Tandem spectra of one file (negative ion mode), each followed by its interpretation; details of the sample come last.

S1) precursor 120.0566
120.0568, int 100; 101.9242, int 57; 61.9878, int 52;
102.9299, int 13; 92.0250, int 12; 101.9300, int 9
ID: Likely inorganic or metal-containing ion. Estimated probability 0.80. The spectrum may be mixed. tR 15.9 min. Collision energy 40.

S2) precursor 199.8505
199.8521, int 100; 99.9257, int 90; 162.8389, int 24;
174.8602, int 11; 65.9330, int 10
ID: Likely inorganic or metal-containing ion. Estimated probability 0.65. tR 15.9 min. Collision energy 40.

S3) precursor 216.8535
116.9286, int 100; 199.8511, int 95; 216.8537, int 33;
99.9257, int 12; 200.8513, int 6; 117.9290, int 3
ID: Likely inorganic or metal-containing ion. Estimated probability 0.80. tR 15.9 min. Collision energy 40.

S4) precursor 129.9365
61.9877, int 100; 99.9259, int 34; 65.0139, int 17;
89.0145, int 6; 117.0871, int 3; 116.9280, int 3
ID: Likely inorganic or metal-containing ion. Estimated probability 0.80. The spectrum may be mixed. tR 15.9 min. Collision energy 40.

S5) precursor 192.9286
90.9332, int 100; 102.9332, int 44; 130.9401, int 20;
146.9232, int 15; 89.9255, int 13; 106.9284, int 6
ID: Likely inorganic or metal-containing ion. Estimated probability 0.80. tR 15.9 min. Collision energy 40.

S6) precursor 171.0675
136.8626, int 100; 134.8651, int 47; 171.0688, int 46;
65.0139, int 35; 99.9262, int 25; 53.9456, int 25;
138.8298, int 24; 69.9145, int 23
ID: Likely inorganic or metal-containing ion. This scan alone may not settle the call. Estimated probability 0.78. tR 16.0 min. Collision energy 40.

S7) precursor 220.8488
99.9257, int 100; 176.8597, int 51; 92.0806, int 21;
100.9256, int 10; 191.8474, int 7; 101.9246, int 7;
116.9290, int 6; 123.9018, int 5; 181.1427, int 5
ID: Likely inorganic or metal-containing ion. Estimated probability 0.80. tR 16.0 min. Collision energy 40.

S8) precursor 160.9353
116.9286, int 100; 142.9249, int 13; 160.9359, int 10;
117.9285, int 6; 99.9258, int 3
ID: Likely inorganic or metal-containing ion. Estimated probability 0.80. tR 16.0 min. Collision energy 40.

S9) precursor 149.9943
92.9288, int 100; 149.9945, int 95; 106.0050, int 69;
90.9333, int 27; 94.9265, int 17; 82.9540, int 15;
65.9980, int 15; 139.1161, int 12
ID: Likely inorganic or metal-containing ion. Estimated probability 0.80. tR 16.0 min. Collision energy 40.

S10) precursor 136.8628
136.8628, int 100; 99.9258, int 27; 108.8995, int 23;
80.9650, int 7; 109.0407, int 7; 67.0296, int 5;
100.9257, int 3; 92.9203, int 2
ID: Likely inorganic or metal-containing ion. Estimated probability 0.80. The spectrum may be mixed. tR 16.0 min. Collision energy 40.

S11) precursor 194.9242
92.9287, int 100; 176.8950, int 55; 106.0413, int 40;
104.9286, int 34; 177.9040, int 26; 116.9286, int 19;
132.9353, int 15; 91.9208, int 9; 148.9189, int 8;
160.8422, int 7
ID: Likely inorganic or metal-containing ion. Estimated probability 0.80. tR 16.0 min. Collision energy 40.

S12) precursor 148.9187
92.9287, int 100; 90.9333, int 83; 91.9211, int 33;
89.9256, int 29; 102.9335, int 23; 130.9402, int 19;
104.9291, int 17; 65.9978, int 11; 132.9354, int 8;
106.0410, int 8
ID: Likely inorganic or metal-containing ion. Estimated probability 0.80. tR 16.0 min. Collision energy 40.

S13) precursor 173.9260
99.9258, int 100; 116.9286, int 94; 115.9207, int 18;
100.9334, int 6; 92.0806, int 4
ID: Likely metal adduct ion. Estimated probability 0.86. tR 16.0 min. Collision energy 40.

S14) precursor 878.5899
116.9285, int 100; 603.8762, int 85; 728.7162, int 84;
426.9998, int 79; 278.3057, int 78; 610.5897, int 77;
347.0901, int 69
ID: Tentative composition C47H86NNaO10P-. This ion alone may not settle the call. Some main peaks are unassigned, so the spectrum may be mixed. tR 16.0 min. Collision energy 40.

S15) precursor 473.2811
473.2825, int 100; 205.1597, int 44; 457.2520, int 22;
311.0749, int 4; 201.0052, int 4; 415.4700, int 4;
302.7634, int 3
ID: C28H42O4P-; most likely C28H43O4P as [M-H]-. No structure assigned. This scan alone may not settle the call. Estimated probability 0.88. tR 16.0 min. Collision energy 40.
Fragment ions: 205.1597 C14H21O-; 457.2520 C27H38O4P- (CH4 lost); 473.2825 C28H42O4P- (precursor)
Candidates for C28H43O4P [M-H]-, with the chance of each: bis(2,4-ditert-butylphenyl) hydrogen phosphate, CC(C)(C)c1ccc(OP(=O)(O)Oc2ccc(C(C)(C)C)cc2C(C)(C)C)c(C(C)(C)C)c1, p=0.35; bis(3,5-ditert-butyl-4-hydroxyphenyl)phosphinic acid, CC(C)(C)c1cc(P(=O)(O)c2cc(C(C)(C)C)c(O)c(C(C)(C)C)c2)cc(C(C)(C)C)c1O, p=0.09; bis(3,5-ditert-butylphenyl) hydrogen phosphate, CC(C)(C)c1cc(OP(=O)(O)Oc2cc(C(C)(C)C)cc(C(C)(C)C)c2)cc(C(C)(C)C)c1, p=0.04; none of these, p=0.52

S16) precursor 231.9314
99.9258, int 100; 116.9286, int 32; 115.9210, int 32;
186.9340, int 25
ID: Likely inorganic or metal-containing ion. Estimated probability 0.65. tR 16.0 min. Collision energy 40.

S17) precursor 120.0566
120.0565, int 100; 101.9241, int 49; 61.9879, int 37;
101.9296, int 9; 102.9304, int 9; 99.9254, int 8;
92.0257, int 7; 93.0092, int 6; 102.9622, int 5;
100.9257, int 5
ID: Likely inorganic or metal-containing ion. Estimated probability 0.80. The spectrum may be mixed. tR 16.0 min. Collision energy 40.

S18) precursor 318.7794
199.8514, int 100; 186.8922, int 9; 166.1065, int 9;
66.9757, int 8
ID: Likely inorganic or metal-containing ion. Estimated probability 0.65. tR 16.1 min. Collision energy 40.

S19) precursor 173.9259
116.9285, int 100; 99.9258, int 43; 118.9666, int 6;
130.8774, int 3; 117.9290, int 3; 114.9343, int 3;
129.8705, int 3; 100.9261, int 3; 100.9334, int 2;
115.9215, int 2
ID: Likely inorganic or metal-containing ion. Estimated probability 0.80. tR 16.1 min. Collision energy 40.

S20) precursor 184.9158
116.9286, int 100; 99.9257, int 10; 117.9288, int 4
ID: Likely inorganic or metal-containing ion. Estimated probability 0.80. tR 16.1 min. Collision energy 40.

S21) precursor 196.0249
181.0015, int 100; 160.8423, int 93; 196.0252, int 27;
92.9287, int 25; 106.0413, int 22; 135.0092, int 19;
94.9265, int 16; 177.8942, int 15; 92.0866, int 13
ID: C8H6NO5-; most likely C8H7NO5 as [M-H]-. No structure assigned. tR 16.1 min. Collision energy 40.

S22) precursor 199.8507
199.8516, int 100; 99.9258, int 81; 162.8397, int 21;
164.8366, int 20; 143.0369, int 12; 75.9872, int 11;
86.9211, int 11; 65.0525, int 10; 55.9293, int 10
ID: Likely inorganic or metal-containing ion. This scan alone may not settle the call. Estimated probability 0.78. tR 16.1 min. Collision energy 40.

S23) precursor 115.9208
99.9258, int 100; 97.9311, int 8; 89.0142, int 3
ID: Likely inorganic or metal-containing ion. Estimated probability 0.80. tR 16.1 min. Collision energy 40.

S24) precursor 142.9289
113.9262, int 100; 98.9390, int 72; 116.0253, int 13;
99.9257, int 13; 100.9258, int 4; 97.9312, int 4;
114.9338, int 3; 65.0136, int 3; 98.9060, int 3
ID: Likely inorganic or metal-containing ion. Estimated probability 0.80. tR 16.1 min. Collision energy 40.

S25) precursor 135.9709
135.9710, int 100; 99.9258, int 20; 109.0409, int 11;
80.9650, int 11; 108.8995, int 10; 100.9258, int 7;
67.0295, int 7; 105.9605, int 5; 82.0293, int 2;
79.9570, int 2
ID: C2H2NO4S-; most likely C2H3NO4S as [M-H]-. No structure assigned. tR 16.1 min. Collision energy 40.

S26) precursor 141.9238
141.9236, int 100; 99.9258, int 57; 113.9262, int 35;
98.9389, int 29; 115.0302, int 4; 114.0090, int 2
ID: Likely inorganic or metal-containing ion. Estimated probability 0.80. tR 16.1 min. Collision energy 40.

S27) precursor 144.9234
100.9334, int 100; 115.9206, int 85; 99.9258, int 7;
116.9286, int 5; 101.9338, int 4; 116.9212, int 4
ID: Likely inorganic or metal-containing ion. Estimated probability 0.80. tR 16.2 min. Collision energy 40.

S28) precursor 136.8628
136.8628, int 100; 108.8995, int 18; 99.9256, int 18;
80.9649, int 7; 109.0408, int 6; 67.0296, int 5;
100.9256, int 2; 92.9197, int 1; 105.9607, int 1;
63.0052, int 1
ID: Likely inorganic or metal-containing ion. Estimated probability 0.80. The spectrum may be mixed. tR 16.2 min. Collision energy 40.

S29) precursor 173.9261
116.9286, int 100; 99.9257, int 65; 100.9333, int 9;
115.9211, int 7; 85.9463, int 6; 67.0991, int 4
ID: Likely inorganic or metal-containing ion. Estimated probability 0.80. tR 16.2 min. Collision energy 40.

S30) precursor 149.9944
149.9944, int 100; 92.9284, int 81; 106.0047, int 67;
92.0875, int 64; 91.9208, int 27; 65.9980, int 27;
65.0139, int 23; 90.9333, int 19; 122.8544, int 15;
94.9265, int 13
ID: Likely inorganic or metal-containing ion. This scan alone may not settle the call. Estimated probability 0.78. tR 16.2 min. Collision energy 40.

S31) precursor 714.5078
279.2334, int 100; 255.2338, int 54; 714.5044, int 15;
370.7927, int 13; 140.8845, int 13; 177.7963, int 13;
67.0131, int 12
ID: Probably PE 34:2, C39H74NO8P, as [M-H]-. Estimated probability 0.83. tR 16.2 min. Collision energy 40.
Fragment ions: 255.2338 C16H31O2-; 279.2334 C18H31O2-; 714.5044 C39H73NO8P- (precursor)

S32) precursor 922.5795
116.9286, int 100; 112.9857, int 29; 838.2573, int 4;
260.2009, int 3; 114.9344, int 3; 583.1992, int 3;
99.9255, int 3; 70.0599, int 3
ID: Tentative composition C48H86NNaO12P-. This ion alone may not settle the call. Some main peaks are unassigned, so the spectrum may be mixed. tR 16.2 min. Collision energy 40.

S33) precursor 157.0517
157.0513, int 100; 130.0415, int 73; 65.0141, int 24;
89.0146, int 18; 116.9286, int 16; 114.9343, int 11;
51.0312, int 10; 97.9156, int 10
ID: C8H5N4-; most likely C8H6N4 as [M-H]-. No structure assigned. Estimated probability 0.76. tR 16.2 min. Collision energy 40.
Fragment ions: 65.0141 C3HN2- (C5H4N2 lost); 130.0415 C7H4N3- (HCN lost); 157.0513 C8H5N4- (precursor)
Candidates for C8H6N4 [M-H]-, with the chance of each: 5,6-dimethylpyrazine-2,3-dicarbonitrile, Cc1nc(C#N)c(C#N)nc1C, p=0.20; none of these, p=0.80

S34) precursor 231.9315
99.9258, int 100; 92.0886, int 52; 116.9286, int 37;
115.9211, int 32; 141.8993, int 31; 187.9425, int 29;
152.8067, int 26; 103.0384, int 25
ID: Likely inorganic or metal-containing ion. Estimated probability 0.80. tR 16.2 min. Collision energy 40.

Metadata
Sample origin: Canis lupus familiaris
Mass spectrometer: Thermo Q Exactive Orbitrap
Study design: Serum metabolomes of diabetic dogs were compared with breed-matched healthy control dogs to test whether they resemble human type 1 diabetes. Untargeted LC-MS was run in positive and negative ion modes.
Material: serum
Run details: chromatography: Reversed phase; ACE Excel 2 C18-PFP (100 x 2.1mm, 2um)
Dataset: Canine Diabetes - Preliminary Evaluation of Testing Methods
